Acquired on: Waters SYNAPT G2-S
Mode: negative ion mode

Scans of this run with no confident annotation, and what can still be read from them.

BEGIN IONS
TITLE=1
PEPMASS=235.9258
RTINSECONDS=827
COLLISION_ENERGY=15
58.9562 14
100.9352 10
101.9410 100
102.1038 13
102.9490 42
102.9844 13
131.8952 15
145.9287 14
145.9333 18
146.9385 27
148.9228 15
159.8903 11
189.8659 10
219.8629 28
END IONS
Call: Reads as inorganic or metal-containing ion. This scan alone may not settle the call. Confidence 0.78.

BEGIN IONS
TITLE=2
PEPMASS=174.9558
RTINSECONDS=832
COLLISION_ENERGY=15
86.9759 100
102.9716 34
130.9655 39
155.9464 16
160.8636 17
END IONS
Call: Probably not a sample metabolite as such: calcium adduct ion, CaC4H2NO3Na-. Confidence 0.55.

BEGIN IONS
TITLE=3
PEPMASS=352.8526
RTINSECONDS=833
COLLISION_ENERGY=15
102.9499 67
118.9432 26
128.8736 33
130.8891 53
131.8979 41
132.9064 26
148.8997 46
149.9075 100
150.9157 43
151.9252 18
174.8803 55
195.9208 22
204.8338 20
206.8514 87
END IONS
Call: Reads as inorganic or metal-containing ion. This scan alone may not settle the call. Confidence 0.78.

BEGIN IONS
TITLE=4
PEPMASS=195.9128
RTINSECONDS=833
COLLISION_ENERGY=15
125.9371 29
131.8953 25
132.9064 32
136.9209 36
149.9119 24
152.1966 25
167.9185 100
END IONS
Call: Composition C5HCl3NO-; not identified further. Some main peaks are unassigned, so the spectrum may be mixed.

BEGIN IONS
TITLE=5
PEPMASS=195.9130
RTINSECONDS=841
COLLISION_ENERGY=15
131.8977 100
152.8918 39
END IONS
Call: Composition C5HCl3NO-; not identified further. This scan alone may not settle the call. Some main peaks are unassigned, so the spectrum may be mixed.

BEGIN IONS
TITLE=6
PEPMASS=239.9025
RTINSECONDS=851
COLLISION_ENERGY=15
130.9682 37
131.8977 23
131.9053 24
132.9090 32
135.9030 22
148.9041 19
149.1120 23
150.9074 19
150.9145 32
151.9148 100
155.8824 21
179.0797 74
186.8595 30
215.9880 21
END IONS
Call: Reads as inorganic or metal-containing ion. This scan alone may not settle the call. Confidence 0.78.

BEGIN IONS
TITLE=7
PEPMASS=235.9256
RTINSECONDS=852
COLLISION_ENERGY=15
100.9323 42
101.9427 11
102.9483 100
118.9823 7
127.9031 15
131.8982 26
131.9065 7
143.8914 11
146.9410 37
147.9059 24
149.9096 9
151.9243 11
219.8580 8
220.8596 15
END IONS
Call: Reads as inorganic or metal-containing ion. This scan alone may not settle the call. Confidence 0.78.

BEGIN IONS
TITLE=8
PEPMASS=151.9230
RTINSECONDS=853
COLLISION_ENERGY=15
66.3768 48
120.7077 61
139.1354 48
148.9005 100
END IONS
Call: Reads as inorganic or metal-containing ion. This scan alone may not settle the call. Confidence 0.77.

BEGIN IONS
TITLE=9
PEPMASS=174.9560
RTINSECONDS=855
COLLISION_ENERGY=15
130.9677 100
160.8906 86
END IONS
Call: Reads as inorganic or metal-containing ion. Confidence 0.80.

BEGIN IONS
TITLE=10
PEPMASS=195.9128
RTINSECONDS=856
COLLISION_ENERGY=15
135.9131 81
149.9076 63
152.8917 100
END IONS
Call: Best ion formula, uncertain: C5HCl3NO-.

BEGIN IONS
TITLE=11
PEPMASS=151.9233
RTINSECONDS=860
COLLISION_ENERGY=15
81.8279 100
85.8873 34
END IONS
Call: Reads as inorganic or metal-containing ion. This scan alone may not settle the call. Confidence 0.71.

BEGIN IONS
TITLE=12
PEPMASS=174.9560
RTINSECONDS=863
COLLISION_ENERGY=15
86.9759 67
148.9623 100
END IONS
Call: Reads as inorganic or metal-containing ion. This scan alone may not settle the call. Confidence 0.78.

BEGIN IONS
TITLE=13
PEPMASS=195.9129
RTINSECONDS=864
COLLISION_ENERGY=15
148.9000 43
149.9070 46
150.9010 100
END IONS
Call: Reads as inorganic or metal-containing ion. Confidence 0.80.

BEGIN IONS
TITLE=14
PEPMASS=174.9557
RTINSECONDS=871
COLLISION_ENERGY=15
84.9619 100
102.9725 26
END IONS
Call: Reads as inorganic or metal-containing ion. This scan alone may not settle the call. Confidence 0.78.

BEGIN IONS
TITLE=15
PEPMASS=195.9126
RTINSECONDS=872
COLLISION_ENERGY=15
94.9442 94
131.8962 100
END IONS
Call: Best ion formula, uncertain: C5HCl3NO-. This scan alone may not settle the call. Some main peaks are unassigned, so the spectrum may be mixed.

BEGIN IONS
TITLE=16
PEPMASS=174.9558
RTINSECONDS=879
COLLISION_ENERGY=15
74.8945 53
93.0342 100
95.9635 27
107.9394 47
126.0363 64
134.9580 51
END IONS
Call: Reads as inorganic or metal-containing ion. This scan alone may not settle the call. Confidence 0.69.

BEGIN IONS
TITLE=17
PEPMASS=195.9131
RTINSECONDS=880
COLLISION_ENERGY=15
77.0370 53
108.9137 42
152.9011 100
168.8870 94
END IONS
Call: Best ion formula, uncertain: C5HCl3NO-. Some main peaks are unassigned, so the spectrum may be mixed.

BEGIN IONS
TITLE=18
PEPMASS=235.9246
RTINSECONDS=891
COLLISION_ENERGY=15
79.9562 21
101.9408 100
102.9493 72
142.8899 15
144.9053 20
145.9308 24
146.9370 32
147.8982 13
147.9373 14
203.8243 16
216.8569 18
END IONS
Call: Reads as inorganic or metal-containing ion. Confidence 0.80.

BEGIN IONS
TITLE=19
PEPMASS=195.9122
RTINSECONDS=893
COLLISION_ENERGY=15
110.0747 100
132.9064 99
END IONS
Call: Best ion formula, uncertain: C5HCl3NO-. This scan alone may not settle the call. Some main peaks are unassigned, so the spectrum may be mixed.
